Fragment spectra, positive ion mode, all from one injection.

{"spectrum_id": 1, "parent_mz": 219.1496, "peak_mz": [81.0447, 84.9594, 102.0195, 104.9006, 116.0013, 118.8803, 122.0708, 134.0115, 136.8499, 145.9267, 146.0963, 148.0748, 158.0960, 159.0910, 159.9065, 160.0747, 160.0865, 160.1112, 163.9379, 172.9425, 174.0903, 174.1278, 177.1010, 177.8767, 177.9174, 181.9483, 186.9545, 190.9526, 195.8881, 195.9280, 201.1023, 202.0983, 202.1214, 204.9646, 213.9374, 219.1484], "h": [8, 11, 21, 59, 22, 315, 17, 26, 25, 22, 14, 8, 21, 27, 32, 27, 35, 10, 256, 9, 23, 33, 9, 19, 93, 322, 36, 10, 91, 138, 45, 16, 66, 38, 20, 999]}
Best ion formula, uncertain: C13H19N2O+. This spectrum alone may not be enough to confirm it. tR 0.7 min.

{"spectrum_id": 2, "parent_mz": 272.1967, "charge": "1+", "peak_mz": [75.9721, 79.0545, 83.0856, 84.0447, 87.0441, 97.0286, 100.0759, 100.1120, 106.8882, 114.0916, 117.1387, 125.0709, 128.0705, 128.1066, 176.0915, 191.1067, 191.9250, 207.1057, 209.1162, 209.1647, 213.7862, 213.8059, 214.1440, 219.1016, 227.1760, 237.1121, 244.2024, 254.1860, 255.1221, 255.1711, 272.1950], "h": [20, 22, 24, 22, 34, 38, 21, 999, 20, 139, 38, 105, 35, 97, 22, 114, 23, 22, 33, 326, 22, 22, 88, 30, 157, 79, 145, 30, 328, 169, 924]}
Neutral losses: NH3 to 255.1711, CO to 244.2024, CH3NO to 227.1760. By mass alone: 128.1066 C7H14NO+, 125.0709 C6H9N2O+, 114.0916 C6H12NO+, 100.1120 C6H14N+. tR 2.3 min.

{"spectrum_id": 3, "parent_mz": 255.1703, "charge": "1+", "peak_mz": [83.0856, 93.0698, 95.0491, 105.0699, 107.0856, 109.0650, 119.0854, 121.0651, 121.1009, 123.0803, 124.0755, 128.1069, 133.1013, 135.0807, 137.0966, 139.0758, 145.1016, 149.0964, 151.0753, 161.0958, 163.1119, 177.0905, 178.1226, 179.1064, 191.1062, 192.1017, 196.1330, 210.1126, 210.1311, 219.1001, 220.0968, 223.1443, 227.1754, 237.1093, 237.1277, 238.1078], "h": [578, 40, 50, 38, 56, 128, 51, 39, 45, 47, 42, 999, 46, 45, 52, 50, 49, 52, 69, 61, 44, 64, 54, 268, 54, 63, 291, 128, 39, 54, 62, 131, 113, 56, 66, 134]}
Neutral losses: CO to 227.1754, CH4O to 223.1443, C2H7N to 210.1126. Ranked ion formulas (unconfirmed): C13H23N2O3+, score 0.54. Under C13H23N2O3+: main product ions: 227.1754 C12H23N2O2+, 223.1443 C12H19N2O2+, 210.1126 C11H16NO3+, 196.1330 C11H18NO2+, 192.1017 C11H14NO2+, 191.1062 C12H15O2+, 179.1064 C11H15O2+, 178.1226 C11H16NO+, 177.0905 C11H13O2+, 163.1119 C11H15O+, 161.0958 C11H13O+, 151.0753 C9H11O2+, 149.0964 C10H13O+, 145.1016 C11H13+, 139.0758 C8H11O2+, 137.0966 C9H13O+, 135.0807 C9H11O+, 133.1013 C10H13+, 128.1069 C7H14NO+, 124.0755 C7H10NO+, 123.0803 C8H11O+, 121.1009 C9H13+, 119.0854 C9H11+, 109.0650 C7H9O+, 107.0856 C8H11+, 95.0491 C6H7O+, 93.0698 C7H9+, 83.0856 C6H11+. tR 3.1 min.

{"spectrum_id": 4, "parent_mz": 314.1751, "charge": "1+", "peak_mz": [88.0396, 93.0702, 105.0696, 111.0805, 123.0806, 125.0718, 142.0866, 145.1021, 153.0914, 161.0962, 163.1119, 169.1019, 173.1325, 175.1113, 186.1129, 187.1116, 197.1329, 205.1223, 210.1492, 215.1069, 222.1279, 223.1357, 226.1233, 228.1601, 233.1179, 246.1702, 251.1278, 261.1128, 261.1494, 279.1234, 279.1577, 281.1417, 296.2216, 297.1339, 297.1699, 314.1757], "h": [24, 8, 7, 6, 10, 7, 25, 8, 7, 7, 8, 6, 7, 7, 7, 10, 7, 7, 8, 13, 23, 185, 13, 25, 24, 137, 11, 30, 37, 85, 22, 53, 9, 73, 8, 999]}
By mass alone: 142.0866 C7H12NO2+, 123.0806 C8H11O+, 88.0396 C3H6NO2+. tR 3.9 min.

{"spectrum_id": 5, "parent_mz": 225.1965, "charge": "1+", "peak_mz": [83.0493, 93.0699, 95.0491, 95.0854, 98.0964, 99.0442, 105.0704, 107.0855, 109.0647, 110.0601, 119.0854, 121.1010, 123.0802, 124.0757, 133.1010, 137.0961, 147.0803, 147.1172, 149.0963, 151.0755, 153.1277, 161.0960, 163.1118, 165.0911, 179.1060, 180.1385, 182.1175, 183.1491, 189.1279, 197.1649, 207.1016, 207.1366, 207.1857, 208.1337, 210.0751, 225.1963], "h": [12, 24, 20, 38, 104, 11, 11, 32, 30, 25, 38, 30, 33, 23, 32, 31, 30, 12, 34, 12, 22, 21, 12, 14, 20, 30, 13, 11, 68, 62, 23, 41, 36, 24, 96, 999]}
Neutral losses: H2O to 207.1857, C2H4 to 197.1649, C3H6 to 183.1491, C2H7N to 180.1385. By mass alone: 153.1277 C10H17O+, 137.0961 C9H13O+, 124.0757 C7H10NO+, 123.0802 C8H11O+, 121.1010 C9H13+, 110.0601 C6H8NO+, 109.0647 C7H9O+, 107.0855 C8H11+, 98.0964 C6H12N+, 95.0854 C7H11+, 95.0491 C6H7O+, 93.0699 C7H9+, 83.0493 C5H7O+. tR 4.3 min.

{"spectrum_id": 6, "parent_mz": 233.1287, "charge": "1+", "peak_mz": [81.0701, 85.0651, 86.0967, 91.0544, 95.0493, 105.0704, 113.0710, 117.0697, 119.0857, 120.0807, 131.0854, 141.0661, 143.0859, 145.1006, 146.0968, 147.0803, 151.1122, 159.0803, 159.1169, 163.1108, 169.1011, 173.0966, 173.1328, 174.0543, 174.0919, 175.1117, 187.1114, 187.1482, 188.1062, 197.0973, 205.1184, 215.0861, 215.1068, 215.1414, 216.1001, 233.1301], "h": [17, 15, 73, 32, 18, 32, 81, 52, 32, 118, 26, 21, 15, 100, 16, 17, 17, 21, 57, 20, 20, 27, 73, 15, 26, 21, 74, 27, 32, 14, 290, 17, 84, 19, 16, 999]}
Neutral losses: CH3NO to 188.1062. By mass alone: 169.1011 C13H13+, 159.1169 C12H15+, 151.1122 C10H15O+, 146.0968 C10H12N+, 145.1006 C11H13+, 143.0859 C11H11+, 141.0661 C6H9N2O2+, 131.0854 C10H11+, 120.0807 C8H10N+, 119.0857 C9H11+, 117.0697 C9H9+, 113.0710 C5H9N2O+, 105.0704 C8H9+, 95.0493 C6H7O+, 91.0544 C7H7+, 86.0967 C5H12N+, 85.0651 C5H9O+, 81.0701 C6H9+. Commonly read as 120.0807 (phenylalanine immonium), 86.0967 (leucine or isoleucine immonium), though other structures fit. tR 4.8 min.

{"spectrum_id": 7, "parent_mz": 329.2433, "charge": "1+", "peak_mz": [83.0491, 95.0855, 105.0705, 114.0913, 119.0855, 132.1019, 133.1014, 157.1007, 159.0807, 159.1173, 161.0963, 165.0917, 173.1323, 185.1336, 187.1115, 195.1169, 199.1118, 209.1331, 220.1405, 223.1120, 223.1503, 227.1754, 228.1594, 229.1214, 237.1288, 248.1364, 266.1472, 269.1552, 276.1300, 283.1368, 283.1692, 294.1413, 311.1310, 311.1642, 311.2329, 312.1521], "h": [30, 49, 35, 999, 32, 40, 33, 43, 32, 43, 35, 30, 27, 30, 28, 39, 50, 30, 26, 28, 27, 27, 219, 26, 27, 39, 75, 42, 29, 28, 106, 117, 73, 154, 45, 150], "ion": ["", "C7H11+", "", "C6H12NO+", "", "", "", "C12H13+", "", "C12H15+", "", "", "", "", "", "", "", "", "", "", "", "", "C12H22NO3+", "", "", "", "", "", "", "", "", "", "", "", "C17H31N2O3+", ""]}
Best ion formula, uncertain: C17H33N2O4+. Estimated probability 0.58. tR 5.6 min.
Ranked candidates for C17H32N2O4 [M+H]+: CC(=O)NCCCCNC(=O)CCCCCCCCCC(=O)O (in silico) 0.11; something else 0.89

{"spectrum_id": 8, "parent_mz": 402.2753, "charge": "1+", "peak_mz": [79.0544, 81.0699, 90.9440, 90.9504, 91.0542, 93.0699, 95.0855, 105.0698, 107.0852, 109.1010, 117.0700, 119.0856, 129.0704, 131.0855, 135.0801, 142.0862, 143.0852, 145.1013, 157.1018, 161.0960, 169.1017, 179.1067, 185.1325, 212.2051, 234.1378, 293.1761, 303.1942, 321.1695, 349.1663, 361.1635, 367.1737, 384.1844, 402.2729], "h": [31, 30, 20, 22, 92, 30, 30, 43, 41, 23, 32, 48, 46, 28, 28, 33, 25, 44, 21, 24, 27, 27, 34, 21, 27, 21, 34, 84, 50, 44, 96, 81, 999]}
By mass alone: 169.1017 C13H13+, 145.1013 C11H13+, 143.0852 C11H11+, 142.0862 C7H12NO2+, 135.0801 C9H11O+, 131.0855 C10H11+, 129.0704 C10H9+, 119.0856 C9H11+, 117.0700 C9H9+, 109.1010 C8H13+, 107.0852 C8H11+, 105.0698 C8H9+, 95.0855 C7H11+, 93.0699 C7H9+, 91.0542 C7H7+, 81.0699 C6H9+, 79.0544 C6H7+. Commonly read as 91.0542 (benzyl or tropylium), though other structures fit. tR 6.3 min.

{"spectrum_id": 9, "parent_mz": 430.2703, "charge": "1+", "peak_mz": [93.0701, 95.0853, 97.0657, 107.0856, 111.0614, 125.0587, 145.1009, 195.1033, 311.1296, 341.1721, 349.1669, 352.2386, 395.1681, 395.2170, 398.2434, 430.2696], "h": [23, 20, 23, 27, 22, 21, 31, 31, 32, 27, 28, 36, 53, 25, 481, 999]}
Neutral losses: CH4O to 398.2434. By mass alone: 145.1009 C11H13+, 107.0856 C8H11+. Ranked ion formulas (unconfirmed): C24H36N3O4+, score 0.38. tR 6.9 min.

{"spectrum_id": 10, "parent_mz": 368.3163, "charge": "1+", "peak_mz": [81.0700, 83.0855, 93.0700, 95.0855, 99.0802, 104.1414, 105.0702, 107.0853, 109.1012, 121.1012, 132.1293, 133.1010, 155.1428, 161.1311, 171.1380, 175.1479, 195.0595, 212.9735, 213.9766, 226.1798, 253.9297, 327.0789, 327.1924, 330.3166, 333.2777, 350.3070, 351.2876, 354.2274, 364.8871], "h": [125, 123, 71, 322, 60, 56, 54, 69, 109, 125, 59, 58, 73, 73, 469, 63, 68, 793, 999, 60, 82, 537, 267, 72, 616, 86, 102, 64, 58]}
Best ion formula, uncertain: C22H42NO3+. tR 10.2 min.

{"spectrum_id": 11, "parent_mz": 333.1460, "charge": "1+", "peak_mz": [91.0544, 92.0573, 95.0855, 119.0856, 120.0889, 122.9782, 135.0801, 287.1978, 333.1453], "h": [174, 50, 81, 236, 80, 40, 39, 47, 999], "ion": ["C7H7+", "", "C7H11+", "C9H11+", "", "", "C9H11O+", "", "C20H22NaO3+ (precursor)"]}
Best ion formula, uncertain: C20H22NaO3+. Estimated probability 0.62. tR 10.4 min.

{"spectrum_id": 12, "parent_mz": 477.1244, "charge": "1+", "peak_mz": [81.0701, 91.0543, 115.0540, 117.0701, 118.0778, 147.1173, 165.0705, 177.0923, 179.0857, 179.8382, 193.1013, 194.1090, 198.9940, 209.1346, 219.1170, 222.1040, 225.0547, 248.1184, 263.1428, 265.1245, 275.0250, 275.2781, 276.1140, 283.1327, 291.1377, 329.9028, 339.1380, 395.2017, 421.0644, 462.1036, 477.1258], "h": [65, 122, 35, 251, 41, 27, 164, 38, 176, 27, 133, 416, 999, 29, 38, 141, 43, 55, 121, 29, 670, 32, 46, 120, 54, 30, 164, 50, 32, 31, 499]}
By mass alone: 165.0705 C13H9+, 117.0701 C9H9+, 91.0543 C7H7+, 81.0701 C6H9+. tR 10.9 min.

{"spectrum_id": 13, "parent_mz": 323.1753, "charge": "1+", "peak_mz": [225.0773, 235.0625, 235.0867, 251.0814, 252.0892, 253.0973, 265.0967, 266.1000, 305.1630, 308.1514, 323.1747], "h": [22, 28, 65, 199, 999, 60, 36, 124, 22, 208, 792], "ion": ["", "", "C15H11N2O+", "C15H11N2O2+", "C15H12N2O2+•", "C15H13N2O2+", "", "", "", "C19H20N2O2+•", "C20H23N2O2+ (precursor)"]}
Tentatively 1-(methylamino)-4-(pentylamino)anthracene-9,10-dione, CCCCCNc1ccc(NC)c2c1C(=O)c1ccccc1C2=O or a related isomer (C20H22N2O2, [M+H]+). Likely class: Anthracenes. Estimated probability 0.52. tR 11.1 min.
Ranked candidates for C20H22N2O2 [M+H]+: 1-(methylamino)-4-(pentylamino)anthracene-9,10-dione, CCCCCNc1ccc(NC)c2c1C(=O)c1ccccc1C2=O 0.13; something else 0.87

{"spectrum_id": 14, "parent_mz": 375.1815, "charge": "1+", "peak_mz": [89.9860, 105.0700, 120.0808, 121.0887, 123.0804, 133.0758, 148.0755, 227.0804, 254.0928, 256.1081, 375.1817], "h": [20, 83, 999, 633, 121, 24, 38, 25, 131, 29, 715], "ion": ["", "C8H9+", "C8H10N+", "C8H11N+•", "C8H11O+", "", "", "", "C14H12N3O2+", "", "C22H23N4O2+ (precursor)"]}
Likely formula C22H22N4O2 ([M+H]+, ion C22H23N4O2+). Estimated probability 0.95. tR 11.4 min.
Ranked candidates for C22H22N4O2 [M+H]+: 4,6-bis[(2,4-dimethylphenyl)diazenyl]benzene-1,3-diol, Cc1ccc(N=Nc2cc(N=Nc3ccc(C)cc3C)c(O)cc2O)c(C)c1 0.10; Cc1ccc(NN=c2ccc(=O)c(=NNc3ccc(C)cc3C)c2=O)c(C)c1 0.10; something else 0.80

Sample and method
Source given for the study: environmental samples
Mass spectrometer: Q Exactive
Sample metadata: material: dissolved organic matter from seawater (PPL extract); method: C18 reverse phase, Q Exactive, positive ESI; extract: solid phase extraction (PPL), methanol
Dataset: Lab ETNP 2017 and 2018
Repository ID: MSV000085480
